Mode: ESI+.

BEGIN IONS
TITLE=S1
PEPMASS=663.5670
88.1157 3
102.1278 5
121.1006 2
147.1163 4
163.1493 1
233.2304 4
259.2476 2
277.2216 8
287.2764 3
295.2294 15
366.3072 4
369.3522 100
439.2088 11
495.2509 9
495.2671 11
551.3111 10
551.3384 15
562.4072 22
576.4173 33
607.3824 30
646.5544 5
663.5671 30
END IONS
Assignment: Tentative composition C45H75O3+. RT = 9.8 min

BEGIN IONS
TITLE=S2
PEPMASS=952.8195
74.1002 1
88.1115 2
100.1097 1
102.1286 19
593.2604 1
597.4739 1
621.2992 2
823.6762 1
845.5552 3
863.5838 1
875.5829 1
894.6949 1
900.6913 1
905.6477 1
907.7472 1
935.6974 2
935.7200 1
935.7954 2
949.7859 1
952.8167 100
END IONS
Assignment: Mass differences fit NH3 to 935.7954. Small ions: 102.1286 C6H16N+, 88.1115 C5H14N+. RT = 9.8 min

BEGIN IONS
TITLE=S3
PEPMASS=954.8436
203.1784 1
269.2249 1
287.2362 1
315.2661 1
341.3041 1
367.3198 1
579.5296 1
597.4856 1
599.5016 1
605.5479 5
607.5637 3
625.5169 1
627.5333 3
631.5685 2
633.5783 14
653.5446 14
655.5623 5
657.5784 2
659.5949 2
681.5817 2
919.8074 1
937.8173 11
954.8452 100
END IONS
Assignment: The ion is C61H112NO6+. This scan alone may not settle the call. RT = 10.8 min

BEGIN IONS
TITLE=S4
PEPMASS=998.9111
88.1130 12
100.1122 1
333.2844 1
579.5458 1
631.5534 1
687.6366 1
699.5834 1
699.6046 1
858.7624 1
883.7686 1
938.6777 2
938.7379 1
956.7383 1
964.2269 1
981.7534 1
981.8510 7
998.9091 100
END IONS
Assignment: Small ions: 100.1122 C6H14N+, 88.1130 C5H14N+. RT = 10.7 min

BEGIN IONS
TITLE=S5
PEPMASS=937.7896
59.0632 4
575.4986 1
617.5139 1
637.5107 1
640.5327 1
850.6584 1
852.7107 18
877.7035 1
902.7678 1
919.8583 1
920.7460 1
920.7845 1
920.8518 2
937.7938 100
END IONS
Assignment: Tentative composition C59H105N2O6+. Another ion of the same compound would help confirm this. RT = 10.1 min.
Assigned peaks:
  937.7938 = C59H105N2O6+ precursor
  852.7107 = C54H94NO6+ loss of C5H11N

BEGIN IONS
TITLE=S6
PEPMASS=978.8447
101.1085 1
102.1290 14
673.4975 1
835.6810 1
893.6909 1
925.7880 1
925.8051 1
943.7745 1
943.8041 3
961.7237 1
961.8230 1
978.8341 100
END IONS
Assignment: The ion is C63H112NO6+. This scan alone may not settle the call. RT = 9.9 min

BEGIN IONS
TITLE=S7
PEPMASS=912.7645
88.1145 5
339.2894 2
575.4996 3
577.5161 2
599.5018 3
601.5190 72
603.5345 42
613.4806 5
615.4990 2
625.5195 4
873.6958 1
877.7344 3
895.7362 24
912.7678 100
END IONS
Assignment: Tentative composition C57H102NO7+. RT = 9.8 min.
Assigned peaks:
  912.7678 = C57H102NO7+ precursor
  895.7362 = C57H99O7+ loss of NH3
  625.5195 = C41H69O4+
  613.4806 = C39H65O5+
  603.5345 = C39H71O4+
  601.5190 = C39H69O4+
  599.5018 = C39H67O4+

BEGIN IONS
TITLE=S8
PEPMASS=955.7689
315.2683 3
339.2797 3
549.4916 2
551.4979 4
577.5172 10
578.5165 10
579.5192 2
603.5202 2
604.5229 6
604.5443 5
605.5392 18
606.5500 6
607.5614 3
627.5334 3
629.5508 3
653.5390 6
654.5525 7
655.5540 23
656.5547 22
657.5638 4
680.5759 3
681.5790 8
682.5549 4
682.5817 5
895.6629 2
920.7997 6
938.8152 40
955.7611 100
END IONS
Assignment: The ion is C61H104NaO6+. Another ion of the same compound would help confirm this. RT = 10.5 min

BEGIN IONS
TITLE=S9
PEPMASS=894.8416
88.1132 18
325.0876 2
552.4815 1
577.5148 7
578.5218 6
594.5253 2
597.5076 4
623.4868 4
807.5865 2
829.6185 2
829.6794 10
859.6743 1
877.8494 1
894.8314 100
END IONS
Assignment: Tentative composition C56H112NO6+. This scan alone may not settle the call. RT = 10.5 min

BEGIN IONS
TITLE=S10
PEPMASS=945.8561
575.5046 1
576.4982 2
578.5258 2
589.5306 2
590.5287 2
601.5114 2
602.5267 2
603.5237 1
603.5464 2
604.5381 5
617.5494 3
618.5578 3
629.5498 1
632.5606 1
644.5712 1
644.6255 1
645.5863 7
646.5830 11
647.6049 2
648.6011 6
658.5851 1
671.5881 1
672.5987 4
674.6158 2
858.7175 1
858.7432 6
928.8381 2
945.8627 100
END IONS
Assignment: The ion is C59H113N2O6+. Another ion of the same compound would help confirm this. RT = 10.9 min.
Assigned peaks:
  945.8627 = C59H113N2O6+ precursor
  928.8381 = C59H110NO6+ loss of NH3
  671.5881 = C43H77NO4+•
  645.5863 = C42H77O4+
  644.6255 = C42H80N2O2+•
  632.5606 = C40H74NO4+
  603.5464 = C38H71N2O3+
  603.5237 = C38H69NO4+•
  601.5114 = C38H67NO4+•
  590.5287 = C38H70O4+•
  589.5306 = C37H69N2O3+
  576.4982 = C36H66NO4+
  575.5046 = C37H67O4+

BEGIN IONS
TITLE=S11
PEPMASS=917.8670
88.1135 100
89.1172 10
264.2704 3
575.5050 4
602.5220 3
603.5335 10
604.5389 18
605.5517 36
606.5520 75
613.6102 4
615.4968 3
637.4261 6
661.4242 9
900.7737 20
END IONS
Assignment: Tentative composition C59H114NO5+. The selected precursor is its M+1 isotope peak. RT = 10.2 min

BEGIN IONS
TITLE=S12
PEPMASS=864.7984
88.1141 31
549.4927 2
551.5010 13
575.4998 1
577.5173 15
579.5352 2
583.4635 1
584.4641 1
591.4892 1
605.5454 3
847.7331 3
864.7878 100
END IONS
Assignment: The ion is C54H106NO6+. This scan alone may not settle the call. RT = 10.1 min

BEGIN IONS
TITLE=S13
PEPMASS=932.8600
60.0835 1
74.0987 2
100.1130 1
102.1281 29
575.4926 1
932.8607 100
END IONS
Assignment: Tentative composition C59H114NO6+. This scan alone may not settle the call. RT = 10.3 min

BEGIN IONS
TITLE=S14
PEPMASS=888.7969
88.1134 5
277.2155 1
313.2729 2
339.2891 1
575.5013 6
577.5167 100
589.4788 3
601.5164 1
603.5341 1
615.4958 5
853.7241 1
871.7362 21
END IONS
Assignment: The ion is C56H106NO6+. This scan alone may not settle the call. RT = 9.9 min

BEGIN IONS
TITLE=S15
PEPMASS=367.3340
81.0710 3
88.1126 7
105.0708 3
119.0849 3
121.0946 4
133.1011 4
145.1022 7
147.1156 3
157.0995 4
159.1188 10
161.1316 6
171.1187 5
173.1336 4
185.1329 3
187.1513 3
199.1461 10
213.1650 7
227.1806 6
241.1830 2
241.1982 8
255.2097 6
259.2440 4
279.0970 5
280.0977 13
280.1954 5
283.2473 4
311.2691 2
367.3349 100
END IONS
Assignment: Tentative composition C27H43+. RT = 10.5 min

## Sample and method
Run type: pooled QC
Method: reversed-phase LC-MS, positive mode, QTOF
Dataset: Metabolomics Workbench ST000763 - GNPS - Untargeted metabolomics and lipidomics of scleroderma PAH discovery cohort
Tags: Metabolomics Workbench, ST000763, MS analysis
